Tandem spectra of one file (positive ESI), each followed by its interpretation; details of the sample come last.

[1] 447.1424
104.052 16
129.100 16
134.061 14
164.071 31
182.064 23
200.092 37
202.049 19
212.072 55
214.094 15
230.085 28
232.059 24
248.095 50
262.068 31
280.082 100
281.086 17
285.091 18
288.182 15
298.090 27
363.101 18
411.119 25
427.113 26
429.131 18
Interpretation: Tentative formulas, best first: C18H27N2O9S+, score 0.33. Precursor loses H2O to 429.131, 2 H2O to 411.119, C6H10O5 to 285.091. Elutes at 2.7 min.

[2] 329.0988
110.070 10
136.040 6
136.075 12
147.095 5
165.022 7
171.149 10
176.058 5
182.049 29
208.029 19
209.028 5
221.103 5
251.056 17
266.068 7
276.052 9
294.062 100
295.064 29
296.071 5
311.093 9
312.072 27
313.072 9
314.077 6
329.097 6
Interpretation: Tentative formulas, best first: C14H21N2O3S2+, score 0.51. The first would be C14H20N2O3S2 as [M+H]+. If C14H21N2O3S2+: peaks explained: 312.072 C14H18NO3S2+, 294.062 C14H16NO2S2+, 276.052 C14H14NOS2+, 266.068 C13H16NOS2+, 251.056 C13H15OS2+, 147.095 C6H15N2S+, 136.075 C8H10NO+, 136.040 C7H6NO2+. Precursor loses NH3 to 312.072, H2O + NH3 to 294.062. Elutes at 3.2 min.

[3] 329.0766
136.039 7 C7H6NO2+
137.060 7 C8H9O2+
142.035 6
148.039 17 C8H6NO2+
166.049 11 C8H8NO3+
178.049 7 C9H8NO3+
187.144 11
193.072 6
196.039 6
196.058 6
205.989 15
224.002 20
249.065 19 C15H9N2O2+
250.071 6
265.060 24 C15H9N2O3+
283.109 6
293.055 100 C16H9N2O4+
294.058 16
295.063 8
311.066 44 C16H11N2O5+
312.069 11
313.121 6
Interpretation: C16H13N2O6+; most likely C16H12N2O6 as [M+H]+. No structure assigned. Confidence 0.80. Elutes at 1.9 min.
Ranked candidates for C16H12N2O6 [M+H]+: O=C(O)c1cccc(N=CC=Nc2cccc(C(=O)O)c2O)c1O, p=15%; 2-[[2-(2-carboxyanilino)-2-oxoacetyl]amino]benzoic acid, O=C(Nc1ccccc1C(=O)O)C(=O)Nc1ccccc1C(=O)O, p=4%; O=C(O)c1ccc(N=CC=Nc2ccc(C(=O)O)c(O)c2)cc1O, p=4%; not listed, p=77%

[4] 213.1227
93.058 11
110.059 22 C6H8NO+
113.048 30
114.904 12
118.073 13
122.002 11
124.078 19
126.056 31 C6H8NO2+
126.090 20 C7H12NO+
127.039 11 C6H7O3+
127.099 17
133.100 13
140.113 11
142.064 16 C10H8N+
148.041 12
149.093 13 C5H13N2O3+
150.091 52 C9H12NO+
155.986 11
162.110 17
168.102 100 C9H14NO2+
169.102 15
186.050 11
Interpretation: Tentative composition C10H17N2O3+. May be an in-source fragment. Confidence 0.55. Elutes at 3.3 min.

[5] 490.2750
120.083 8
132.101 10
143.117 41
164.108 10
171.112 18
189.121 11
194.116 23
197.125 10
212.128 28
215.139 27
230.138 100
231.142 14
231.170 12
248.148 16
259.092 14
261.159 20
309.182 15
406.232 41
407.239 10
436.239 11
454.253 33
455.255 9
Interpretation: Tentative formulas, best first: C22H40N3O9+, score 0.50. The first would be C22H39N3O9 as [M+H]+. If C22H40N3O9+: peaks explained: 454.253 C22H36N3O7+, 407.239 C18H35N2O8+, 406.232 C21H32N3O5+, 261.159 C15H21N2O2+, 259.092 C10H15N2O6+, 248.148 C11H22NO5+, 231.170 C11H23N2O3+, 230.138 C11H20NO4+, 215.139 C10H19N2O3+, 212.128 C11H18NO3+, 194.116 C11H16NO2+, 189.121 C8H17N2O3+, 171.112 C8H15N2O2+, 164.108 C10H14NO+, 143.117 C7H15N2O+, 132.101 C6H14NO2+. Precursor loses 2 H2O to 454.253, 3 H2O to 436.239. Elutes at 3.0 min.

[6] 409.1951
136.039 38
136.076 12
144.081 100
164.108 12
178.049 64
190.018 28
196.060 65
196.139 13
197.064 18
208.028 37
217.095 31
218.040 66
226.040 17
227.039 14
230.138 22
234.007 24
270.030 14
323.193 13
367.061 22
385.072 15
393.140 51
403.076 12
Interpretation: Precursor loses C3H2O3 to 323.193. Fragments with one fitting formula: 144.081 C10H10N+. Elutes at 1.8 min.

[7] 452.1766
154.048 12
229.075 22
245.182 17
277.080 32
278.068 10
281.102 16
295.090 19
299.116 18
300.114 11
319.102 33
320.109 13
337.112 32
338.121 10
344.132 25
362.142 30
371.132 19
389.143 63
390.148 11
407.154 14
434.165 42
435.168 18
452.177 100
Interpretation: Tentative formulas, best first: C25H24F2N3O3+, score 0.25. Precursor loses H2O to 434.165, CH3NO to 407.154. Elutes at 2.4 min.

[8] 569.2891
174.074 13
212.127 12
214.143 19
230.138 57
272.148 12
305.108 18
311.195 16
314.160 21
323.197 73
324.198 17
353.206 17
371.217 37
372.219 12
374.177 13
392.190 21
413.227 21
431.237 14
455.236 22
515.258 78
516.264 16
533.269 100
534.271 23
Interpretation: Precursor loses 2 H2O to 533.269, 3 H2O to 515.258. Elutes at 3.3 min.

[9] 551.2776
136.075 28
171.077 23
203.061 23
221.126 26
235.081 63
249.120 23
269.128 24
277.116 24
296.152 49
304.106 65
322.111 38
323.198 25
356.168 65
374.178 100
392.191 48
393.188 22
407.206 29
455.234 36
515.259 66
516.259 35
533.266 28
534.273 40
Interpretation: Tentative formulas, best first: C28H43N2O7S+, score 0.13. Precursor loses H2O to 533.266. Elutes at 2.7 min.

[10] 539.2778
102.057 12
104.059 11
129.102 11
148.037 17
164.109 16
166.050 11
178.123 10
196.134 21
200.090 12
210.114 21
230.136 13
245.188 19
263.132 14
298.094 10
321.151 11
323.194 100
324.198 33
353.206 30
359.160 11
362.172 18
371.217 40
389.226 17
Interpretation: Tentative formulas, best first: C27H43N2O7S+, score 0.14. Elutes at 2.6 min.

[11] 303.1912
98.096 5 C6H12N+
110.072 2
120.079 2
130.064 3
132.082 8
144.102 100 C7H14NO2+
145.106 8
159.092 14 C10H11N2+
170.060 4
188.068 3
195.092 4
210.149 2
227.081 2
239.084 4
255.075 4
256.079 2
257.125 3
283.071 17
284.071 4
285.125 4
287.138 4
288.136 2
Interpretation: C14H27N2O5+; most likely C14H26N2O5 as [M+H]+. No structure assigned. Likely class: Carboxylic acids and derivatives. Confidence 0.81. Elutes at 2.8 min.

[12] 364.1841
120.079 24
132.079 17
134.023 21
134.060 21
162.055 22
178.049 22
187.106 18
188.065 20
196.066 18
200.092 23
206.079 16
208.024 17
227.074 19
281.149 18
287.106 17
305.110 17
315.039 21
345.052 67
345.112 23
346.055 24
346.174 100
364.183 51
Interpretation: Precursor loses H2O to 346.174, C3H9N to 305.110. Elutes at 2.1 min.

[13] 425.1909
91.054 21 C7H7+
110.069 22
114.053 21 C5H8NO2+
116.070 34 C5H10NO2+
120.080 34 C8H10N+
132.080 32 C9H10N+
136.075 53 C8H10NO+
156.077 24
198.089 40 C13H12NO+
202.087 21
224.101 19
232.082 22 C9H14NO6+
242.100 19 C11H16NO5+
246.110 30 C14H16NO3+
247.113 21
263.136 19 C14H19N2O3+
264.122 100 C14H18NO4+
265.122 52 C18H17O2+
341.147 71 C19H21N2O4+
342.155 34 C16H24NO7+
389.168 51 C20H25N2O6+
423.217 34
Interpretation: C20H29N2O8+; most likely C20H28N2O8 as [M+H]+. No structure assigned. Likely class: Carboxylic acids and derivatives. This scan alone may not settle the call. Confidence 0.92. Elutes at 3.0 min.
Ranked candidates for C20H28N2O8 [M+H]+: O=C(CNC(Cc1ccccc1)C(=O)N1CCCC1C(=O)O)C(O)C(O)C(O)CO (in silico), p=17%; O=C(O)C1CCCN1C(=O)C(Cc1ccccc1)NCC1(O)OC(CO)C(O)C1O (in silico), p=4%; not listed, p=79%

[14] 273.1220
103.052 3
115.054 2
136.078 4
138.043 2
140.073 3
144.082 4
159.091 3
171.064 3
173.066 3
177.054 3
183.094 3
198.079 6
200.070 3
211.122 20 C14H15N2+
212.127 4
227.117 16 C14H15N2O+
228.126 2
238.102 3
255.111 100 C15H15N2O2+
256.114 19
257.120 4
273.122 17 C15H17N2O3+ precursor
Interpretation: Tentative composition C15H17N2O3+. Confidence 0.57. Elutes at 2.4 min.

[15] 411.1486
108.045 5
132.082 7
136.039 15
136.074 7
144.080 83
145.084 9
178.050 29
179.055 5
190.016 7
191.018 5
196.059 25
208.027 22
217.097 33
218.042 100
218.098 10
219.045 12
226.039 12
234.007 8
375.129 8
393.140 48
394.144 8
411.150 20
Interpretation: Tentative formulas, best first: C20H25ClFN2O4+, score 0.42; C21H23N4O3S+, score 0.13. Precursor loses H2O to 393.140. Fragments with one fitting formula: 144.080 C10H10N+. Elutes at 1.9 min.

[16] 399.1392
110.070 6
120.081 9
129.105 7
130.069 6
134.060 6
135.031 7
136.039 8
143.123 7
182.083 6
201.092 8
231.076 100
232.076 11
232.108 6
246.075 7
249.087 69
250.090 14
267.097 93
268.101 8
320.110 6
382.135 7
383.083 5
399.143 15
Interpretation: Precursor loses C5H8O4 to 267.097. Fragments with one fitting formula: 120.081 C8H10N+. Elutes at 2.7 min.

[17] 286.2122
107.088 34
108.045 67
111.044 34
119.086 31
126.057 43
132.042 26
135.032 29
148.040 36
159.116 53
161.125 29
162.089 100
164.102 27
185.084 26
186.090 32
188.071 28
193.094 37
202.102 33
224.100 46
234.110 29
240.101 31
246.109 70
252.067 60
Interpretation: Fragments with one fitting formula: 119.086 C9H11+. Elutes at 3.9 min.

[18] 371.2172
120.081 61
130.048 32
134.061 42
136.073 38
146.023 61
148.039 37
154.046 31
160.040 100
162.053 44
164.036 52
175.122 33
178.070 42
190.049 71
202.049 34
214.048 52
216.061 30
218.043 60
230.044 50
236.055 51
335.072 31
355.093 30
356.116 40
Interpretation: Fragments with one fitting formula: 120.081 C8H10N+. Elutes at 2.8 min.

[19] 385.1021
120.083 12
130.066 11 C9H8N+
136.039 10 C7H6NO2+
146.022 16
160.039 9 C9H6NO2+
162.052 14
164.036 12
180.066 9 C9H10NO3+
188.070 10 C11H10NO2+
204.064 10 C11H10NO3+
214.049 100 C12H8NO3+
215.052 17
232.060 74 C12H10NO4+
233.067 15
303.077 18 C18H11N2O3+
331.071 27 C19H11N2O4+
348.095 64
349.084 37 C19H13N2O5+
366.109 40
367.095 32 C19H15N2O6+
368.090 11
385.102 11 C19H17N2O7+ precursor
Interpretation: Tentative composition C19H17N2O7+. Confidence 0.70. Elutes at 3.8 min.

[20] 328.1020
120.080 18 C8H10N+
130.063 10
134.061 12
135.030 24
136.038 11 C7H6NO2+
148.038 91 C8H6NO2+
149.045 11 C5H9O5+
153.043 20
162.054 100 C9H8NO2+
163.059 12
166.049 61 C8H8NO3+
174.061 10
175.065 11
176.069 22 C10H10NO2+
180.066 36 C9H10NO3+
181.070 10
204.064 13 C11H10NO3+
212.055 11 C9H10NO5+
230.080 10 C13H12NO3+
290.103 20
310.083 18
313.116 11
Interpretation: Tentative composition C14H18NO8+. Confidence 0.56. Elutes at 3.5 min.
Ranked candidates for C14H17NO8 [M+H]+: HBOA + O-Hex, O=C1Nc2ccccc2OC1OC1OC(CO)C(O)C(O)C1O, p=14%; not listed, p=86%

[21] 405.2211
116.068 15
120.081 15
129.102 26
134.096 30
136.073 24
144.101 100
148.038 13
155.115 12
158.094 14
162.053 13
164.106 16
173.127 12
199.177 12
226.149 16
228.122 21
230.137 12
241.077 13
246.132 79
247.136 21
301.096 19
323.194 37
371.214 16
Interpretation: Fragments with one fitting formula: 134.096 C9H12N+, 120.081 C8H10N+. Elutes at 3.5 min.

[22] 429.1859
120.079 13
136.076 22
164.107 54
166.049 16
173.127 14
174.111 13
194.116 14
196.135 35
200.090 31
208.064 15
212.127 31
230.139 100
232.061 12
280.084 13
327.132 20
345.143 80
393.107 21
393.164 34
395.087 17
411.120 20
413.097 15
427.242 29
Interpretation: Precursor loses 2 H2O to 393.164. Elutes at 3.3 min.

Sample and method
The study covers: Homo sapiens, Rattus norvegicus
Mass spectrometer: maXis
Preparation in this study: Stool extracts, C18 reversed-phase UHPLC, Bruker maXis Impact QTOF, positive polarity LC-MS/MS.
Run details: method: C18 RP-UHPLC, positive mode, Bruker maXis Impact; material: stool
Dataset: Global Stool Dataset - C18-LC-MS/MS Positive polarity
Keywords: Stool
Repository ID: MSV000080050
